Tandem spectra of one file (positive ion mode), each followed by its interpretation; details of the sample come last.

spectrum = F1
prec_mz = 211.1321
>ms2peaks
m=99.0437;h=32 <C5H7O2+>
m=101.0617;h=22
m=109.0632;h=9
m=114.0658;h=18
m=129.0517;h=34
m=151.1113;h=20 <C10H15O+ (loss of C2H4O2)>
m=153.0930;h=12
m=166.1274;h=16
m=175.1105;h=61 <C12H15O+ (loss of 2 H2O)>
m=193.1214;h=77 <C12H17O2+ (loss of H2O)>
m=194.1243;h=4
m=211.1316;h=100 <C12H19O3+ (precursor)>
Result: C12H19O3+; most likely C12H18O3 as [M+H]+. No structure assigned. Estimated probability 0.84. Elutes at 8.8 min.
Ranked candidates for C12H18O3 [M+H]+: 3-(5-butyloxolan-2-ylidene)oxolan-2-one, CCCCC1CCC(=C2CCOC2=O)O1 (14%) | Jasmonic acid, CCC=CCC1C(=O)CCC1CC(=O)O (4%) | none of these (82%)

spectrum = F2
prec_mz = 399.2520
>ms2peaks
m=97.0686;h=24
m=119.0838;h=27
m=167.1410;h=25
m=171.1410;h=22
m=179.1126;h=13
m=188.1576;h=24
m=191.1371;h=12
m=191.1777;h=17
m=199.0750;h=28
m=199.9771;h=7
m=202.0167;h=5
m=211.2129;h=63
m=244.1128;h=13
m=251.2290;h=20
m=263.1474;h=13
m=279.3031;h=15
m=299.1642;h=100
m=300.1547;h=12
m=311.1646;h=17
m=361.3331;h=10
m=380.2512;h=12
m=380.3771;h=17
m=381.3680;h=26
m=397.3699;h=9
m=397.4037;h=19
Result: Tentative composition C18H40O7P+. This scan alone may not settle the call. Elutes at 8.9 min.

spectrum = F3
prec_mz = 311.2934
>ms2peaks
m=93.0710;h=7 <C7H9+>
m=95.0853;h=16 <C7H11+>
m=97.0611;h=8
m=99.1143;h=6
m=109.0994;h=11
m=111.1168;h=14 <C8H15+>
m=112.1219;h=5
m=121.0970;h=8
m=122.1206;h=4
m=123.1156;h=5 <C9H15+>
m=125.0906;h=5
m=135.1185;h=9
m=135.1410;h=4
m=138.1342;h=5
m=149.1280;h=11
m=151.1413;h=5
m=163.1451;h=11
m=171.1382;h=7 <C10H19O2+>
m=191.1784;h=6
m=193.1607;h=6
m=199.0882;h=5
m=209.1895;h=8 <C14H25O+>
m=211.1714;h=6
m=227.1929;h=5
m=247.2408;h=44 <C18H31+ (loss of C2H8O2)>
m=248.2410;h=11
m=265.2509;h=72 <C18H33O+ (loss of C2H6O)>
m=265.2941;h=5
m=266.2546;h=19
m=267.2574;h=5
m=275.1888;h=5
m=291.1957;h=5
m=293.2150;h=11
m=294.2015;h=7
m=309.1394;h=5
m=311.2934;h=100 <C20H39O2+ (precursor)>
Result: C20H39O2+; most likely C20H38O2 as [M+H]+. No structure assigned. Estimated probability 0.80. Elutes at 8.9 min.

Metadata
Sample origin: Homo sapiens
Mass spectrometer: maXis
Preparation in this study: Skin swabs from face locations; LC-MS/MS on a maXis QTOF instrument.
Sample: material: facial skin swab; treatment: Colgate facial cleanser; time: day 1, 24 hours after first use
Title: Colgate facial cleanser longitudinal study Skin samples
